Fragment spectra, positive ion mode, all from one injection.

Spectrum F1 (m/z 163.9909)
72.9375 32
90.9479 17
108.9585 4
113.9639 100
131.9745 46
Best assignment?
Likely inorganic or metal-containing ion. Eluted at 349 s.

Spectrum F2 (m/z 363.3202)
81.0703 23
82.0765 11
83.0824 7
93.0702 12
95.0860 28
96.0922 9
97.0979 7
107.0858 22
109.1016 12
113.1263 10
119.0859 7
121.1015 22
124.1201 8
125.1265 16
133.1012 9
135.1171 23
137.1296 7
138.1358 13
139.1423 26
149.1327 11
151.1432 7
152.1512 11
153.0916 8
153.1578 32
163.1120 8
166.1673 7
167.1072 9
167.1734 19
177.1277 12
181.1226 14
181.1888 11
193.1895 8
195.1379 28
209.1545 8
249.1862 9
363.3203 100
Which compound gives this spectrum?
Low-mass fragments fit 163.1120 C11H15O+, 153.0916 C9H13O2+, 149.1327 C11H17+, 135.1171 C10H15+, 133.1012 C10H13+, 121.1015 C9H13+, 119.0859 C9H11+, 109.1016 C8H13+, 107.0858 C8H11+, 95.0860 C7H11+, 93.0702 C7H9+, 81.0703 C6H9+. No formula scored well. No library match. Eluted at 350 s.

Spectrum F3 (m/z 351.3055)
81.0702 7 C6H9+
93.0699 5 C7H9+
95.0857 8 C7H11+
105.0697 5 C8H9+
107.0854 5 C8H11+
109.1015 5 C8H13+
119.0857 7 C9H11+
121.1014 7 C9H13+
128.9568 3
133.1018 5 C10H13+
135.1168 9 C10H15+
147.1172 5 C11H15+
149.1320 3 C11H17+
161.1320 7 C12H17+
165.1702 4
175.1495 5
189.1632 21 C14H21+
201.1642 5 C15H21+
203.1798 5 C15H23+
205.0583 4
213.1639 5 C16H21+
227.1786 5
241.1959 11 C18H25+
255.2100 4
257.2270 6 C19H29+
281.2266 4 C21H29+
351.3053 100 C26H39+ precursor
What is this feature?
Best ion formula, uncertain: C26H39+. Eluted at 355 s.

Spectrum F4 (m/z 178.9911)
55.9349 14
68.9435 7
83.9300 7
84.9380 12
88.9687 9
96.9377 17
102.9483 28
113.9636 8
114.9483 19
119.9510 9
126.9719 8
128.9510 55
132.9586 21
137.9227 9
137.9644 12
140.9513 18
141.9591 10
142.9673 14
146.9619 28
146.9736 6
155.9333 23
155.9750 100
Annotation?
Likely inorganic or metal-containing ion. Eluted at 358 s.

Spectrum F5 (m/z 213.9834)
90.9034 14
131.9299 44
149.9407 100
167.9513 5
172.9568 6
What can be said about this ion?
Likely inorganic or metal-containing ion. Eluted at 359 s.

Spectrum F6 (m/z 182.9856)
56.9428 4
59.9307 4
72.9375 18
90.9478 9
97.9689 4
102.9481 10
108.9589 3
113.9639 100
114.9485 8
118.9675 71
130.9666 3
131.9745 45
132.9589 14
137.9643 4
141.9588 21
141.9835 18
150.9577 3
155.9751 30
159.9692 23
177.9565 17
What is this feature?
Likely inorganic or metal-containing ion. Eluted at 359 s.

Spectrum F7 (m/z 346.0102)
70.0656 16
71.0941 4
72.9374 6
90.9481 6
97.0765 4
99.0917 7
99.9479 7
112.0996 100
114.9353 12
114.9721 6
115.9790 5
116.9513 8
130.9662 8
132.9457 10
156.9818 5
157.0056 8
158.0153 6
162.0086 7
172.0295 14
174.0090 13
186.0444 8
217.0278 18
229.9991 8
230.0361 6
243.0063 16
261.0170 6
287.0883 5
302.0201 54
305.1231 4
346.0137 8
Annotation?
Mass differences fit CO2 to 302.0201. Low-mass fragments fit 99.0917 C5H11N2+, 70.0656 C4H8N+. No formula scored well. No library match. Eluted at 362 s.

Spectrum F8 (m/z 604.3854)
58.9282 5
87.0443 32 C4H7O2+
93.9538 4
97.9115 5
121.0648 10 C8H9O+
163.0753 12 C10H11O2+
177.1276 100 C12H17O+
207.1017 63 C12H15O3+
219.1392 10 C14H19O2+
252.1600 6 C14H22NO3+
263.1645 75 C16H23O3+
506.7260 6
Annotation?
Likely Cc1cc(CCC(=O)OCCOCCOCCOC(=O)CCc2cc(C)c(O)c(C(C)(C)C)c2)cc(C(C)(C)C)c1O (C34H50O8, [M+NH4]+). Eluted at 367 s.
Chance of each structure for C34H50O8 [M+NH4]+: Cc1cc(CCC(=O)OCCOCCOCCOC(=O)CCc2cc(C)c(O)c(C(C)(C)C)c2)cc(C(C)(C)C)c1O (0.84) | none of these (0.16)

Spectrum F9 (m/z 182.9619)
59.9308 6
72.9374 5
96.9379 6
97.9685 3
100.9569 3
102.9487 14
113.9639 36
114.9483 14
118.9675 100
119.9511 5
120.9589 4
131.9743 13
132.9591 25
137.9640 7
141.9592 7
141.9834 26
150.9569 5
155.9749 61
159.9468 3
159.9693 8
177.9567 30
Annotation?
Likely inorganic or metal-containing ion. Eluted at 370 s.

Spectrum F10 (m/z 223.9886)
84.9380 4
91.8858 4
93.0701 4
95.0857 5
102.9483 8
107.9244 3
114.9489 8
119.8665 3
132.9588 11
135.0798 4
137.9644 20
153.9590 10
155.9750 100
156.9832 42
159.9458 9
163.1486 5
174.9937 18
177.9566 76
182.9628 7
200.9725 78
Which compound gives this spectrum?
Likely inorganic or metal-containing ion. Eluted at 375 s.

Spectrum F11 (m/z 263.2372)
55.0550 7 C4H7+
56.9886 6
57.0704 15 C4H9+
67.0546 32 C5H7+
69.0706 11 C5H9+
71.0860 11 C5H11+
79.0544 10 C6H7+
81.0702 42 C6H9+
83.0862 9 C6H11+
91.0543 11 C7H7+
93.0701 14 C7H9+
95.0859 48 C7H11+
109.1013 34 C8H13+
119.0856 13 C9H11+
121.1016 24 C9H13+
123.1175 9 C9H15+
133.1014 21 C10H13+
135.1176 19 C10H15+
147.1171 16 C11H15+
148.9173 7
149.1331 14 C11H17+
161.1332 16 C12H17+
175.1481 13 C13H19+
189.1646 7 C14H21+
245.2265 39 C18H29+
263.2374 100 C18H31O+ precursor
Which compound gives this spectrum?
The ion is C18H31O+. Eluted at 381 s.

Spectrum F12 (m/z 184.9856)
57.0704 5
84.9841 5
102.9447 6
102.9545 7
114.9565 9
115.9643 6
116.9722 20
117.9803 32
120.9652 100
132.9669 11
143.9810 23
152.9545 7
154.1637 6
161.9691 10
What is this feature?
Likely inorganic or metal-containing ion. A better scan would help confirm this. Eluted at 392 s.

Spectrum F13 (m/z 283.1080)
84.9764 3
212.0926 5
213.1028 11 C13H13N2O+
226.0744 22 C13H10N2O2+•
227.1181 4
229.0986 7
240.0898 12 C14H12N2O2+•
241.0976 100 C14H13N2O2+
255.1120 17
283.1080 52 C16H15N2O3+ precursor
Which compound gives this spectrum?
Best ion formula, uncertain: C16H15N2O3+. The call may need more than this one scan. Eluted at 396 s.

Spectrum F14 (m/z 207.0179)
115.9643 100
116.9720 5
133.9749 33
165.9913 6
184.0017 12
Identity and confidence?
Likely inorganic or metal-containing ion. Eluted at 414 s.

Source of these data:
Species: Homo sapiens
Acquired on: Q Exactive
Study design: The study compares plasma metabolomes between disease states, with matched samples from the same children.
Sample metadata: method: C18 reverse phase, positive mode, Q Exactive; material: blood plasma; clinical group: Kawasaki disease, acute illness; extract: methanol-water 4:1
Title: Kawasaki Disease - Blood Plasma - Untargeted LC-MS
Keywords: blood, blood plasma, human, metabolomics, LC-MS, disease
